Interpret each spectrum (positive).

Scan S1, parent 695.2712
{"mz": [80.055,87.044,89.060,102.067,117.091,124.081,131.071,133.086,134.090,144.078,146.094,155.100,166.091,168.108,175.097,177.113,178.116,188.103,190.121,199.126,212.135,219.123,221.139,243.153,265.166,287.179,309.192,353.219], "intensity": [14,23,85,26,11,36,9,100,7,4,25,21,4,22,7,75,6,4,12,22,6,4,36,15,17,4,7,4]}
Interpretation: Small ions: 133.086 C6H13O3+, 131.071 C6H11O3+, 117.091 C6H13O2+, 89.060 C4H9O2+, 87.044 C4H7O2+. Possible markers: 133.086 (polyethylene glycol unit), 89.060 (polyethylene glycol unit). tR 4.6 min.

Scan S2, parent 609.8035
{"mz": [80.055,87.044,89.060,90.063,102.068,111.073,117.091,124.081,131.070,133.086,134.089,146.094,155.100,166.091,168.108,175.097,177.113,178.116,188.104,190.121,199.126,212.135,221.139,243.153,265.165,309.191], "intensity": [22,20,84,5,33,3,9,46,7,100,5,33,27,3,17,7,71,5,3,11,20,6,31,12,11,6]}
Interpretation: Small ions: 133.086 C6H13O3+, 131.070 C6H11O3+, 117.091 C6H13O2+, 89.060 C4H9O2+, 87.044 C4H7O2+. Possible markers: 133.086 (polyethylene glycol unit), 89.060 (polyethylene glycol unit). tR 4.6 min.

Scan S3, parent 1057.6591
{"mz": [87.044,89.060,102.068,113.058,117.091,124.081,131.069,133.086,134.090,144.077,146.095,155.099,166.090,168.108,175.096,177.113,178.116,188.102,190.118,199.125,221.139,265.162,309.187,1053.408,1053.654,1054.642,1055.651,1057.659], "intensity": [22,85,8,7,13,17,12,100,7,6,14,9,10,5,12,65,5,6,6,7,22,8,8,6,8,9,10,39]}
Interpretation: Small ions: 144.077 C5H10N3O2+, 133.086 C6H13O3+, 117.091 C6H13O2+, 89.060 C4H9O2+, 87.044 C4H7O2+. Possible markers: 133.086 (polyethylene glycol unit), 89.060 (polyethylene glycol unit). tR 4.6 min.

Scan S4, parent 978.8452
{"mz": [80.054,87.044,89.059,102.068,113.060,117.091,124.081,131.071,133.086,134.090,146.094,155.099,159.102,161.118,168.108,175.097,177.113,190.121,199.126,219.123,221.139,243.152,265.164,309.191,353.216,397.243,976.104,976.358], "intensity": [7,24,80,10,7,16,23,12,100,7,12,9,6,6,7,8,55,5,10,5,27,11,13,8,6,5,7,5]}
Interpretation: Small ions: 133.086 C6H13O3+, 117.091 C6H13O2+, 113.060 C6H9O2+, 89.059 C4H9O2+, 87.044 C4H7O2+. Possible markers: 133.086 (polyethylene glycol unit), 89.059 (polyethylene glycol unit). tR 4.6 min.

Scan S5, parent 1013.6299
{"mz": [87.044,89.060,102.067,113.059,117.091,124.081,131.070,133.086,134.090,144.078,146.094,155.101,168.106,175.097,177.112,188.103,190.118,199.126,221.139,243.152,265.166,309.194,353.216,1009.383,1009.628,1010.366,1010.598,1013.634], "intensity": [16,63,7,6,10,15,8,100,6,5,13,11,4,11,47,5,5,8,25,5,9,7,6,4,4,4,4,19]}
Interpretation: Small ions: 133.086 C6H13O3+, 117.091 C6H13O2+, 113.059 C6H9O2+, 89.060 C4H9O2+, 87.044 C4H7O2+. Possible markers: 133.086 (polyethylene glycol unit), 89.060 (polyethylene glycol unit). tR 4.6 min.

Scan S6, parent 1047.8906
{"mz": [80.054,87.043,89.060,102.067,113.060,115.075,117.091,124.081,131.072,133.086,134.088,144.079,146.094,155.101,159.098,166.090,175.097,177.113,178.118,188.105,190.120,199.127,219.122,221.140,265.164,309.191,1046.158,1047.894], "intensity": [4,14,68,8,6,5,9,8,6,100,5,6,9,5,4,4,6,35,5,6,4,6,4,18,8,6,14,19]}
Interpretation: Small ions: 133.086 C6H13O3+, 117.091 C6H13O2+, 113.060 C6H9O2+, 89.060 C4H9O2+. Possible markers: 133.086 (polyethylene glycol unit), 89.060 (polyethylene glycol unit). tR 4.6 min.

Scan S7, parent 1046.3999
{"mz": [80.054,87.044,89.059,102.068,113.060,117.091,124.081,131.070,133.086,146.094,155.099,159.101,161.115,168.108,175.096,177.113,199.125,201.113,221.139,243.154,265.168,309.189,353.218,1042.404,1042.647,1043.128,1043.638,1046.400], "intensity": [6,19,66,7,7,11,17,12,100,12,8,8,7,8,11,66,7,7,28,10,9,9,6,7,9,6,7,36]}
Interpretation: Small ions: 159.101 C8H15O3+, 133.086 C6H13O3+, 131.070 C6H11O3+, 117.091 C6H13O2+, 89.059 C4H9O2+, 87.044 C4H7O2+. Possible markers: 133.086 (polyethylene glycol unit), 89.059 (polyethylene glycol unit). tR 4.6 min.

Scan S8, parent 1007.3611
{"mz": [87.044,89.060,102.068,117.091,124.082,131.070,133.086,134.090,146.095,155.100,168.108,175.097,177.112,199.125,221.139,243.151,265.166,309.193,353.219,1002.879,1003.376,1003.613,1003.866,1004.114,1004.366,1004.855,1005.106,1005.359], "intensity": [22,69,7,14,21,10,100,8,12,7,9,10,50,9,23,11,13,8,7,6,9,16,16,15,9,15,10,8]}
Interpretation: Small ions: 133.086 C6H13O3+, 131.070 C6H11O3+, 117.091 C6H13O2+, 89.060 C4H9O2+, 87.044 C4H7O2+. Possible markers: 133.086 (polyethylene glycol unit), 89.060 (polyethylene glycol unit). tR 4.6 min.

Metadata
Organism or sample type: Homo sapiens
Acquired on: maXis impact HD
Method: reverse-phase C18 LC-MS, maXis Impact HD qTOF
Extract: 90% ethanol-water
Material: stool (fecal swab)
Title: American Gut Phase 1 - Metabolomics
Accession: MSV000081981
